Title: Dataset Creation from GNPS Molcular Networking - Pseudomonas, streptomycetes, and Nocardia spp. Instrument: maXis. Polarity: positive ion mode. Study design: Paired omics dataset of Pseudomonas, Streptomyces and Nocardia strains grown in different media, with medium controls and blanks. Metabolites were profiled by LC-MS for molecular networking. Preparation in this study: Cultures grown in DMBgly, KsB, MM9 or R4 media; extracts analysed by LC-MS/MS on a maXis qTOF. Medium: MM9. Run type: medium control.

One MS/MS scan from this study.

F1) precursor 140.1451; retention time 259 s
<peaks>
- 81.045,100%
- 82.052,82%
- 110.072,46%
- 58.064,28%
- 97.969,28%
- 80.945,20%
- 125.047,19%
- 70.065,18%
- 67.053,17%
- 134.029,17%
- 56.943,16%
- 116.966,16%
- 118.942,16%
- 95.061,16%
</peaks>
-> Tentative composition C9H18N+. This ion alone may not settle the call. Much of the strong signal is not assigned to this ion.
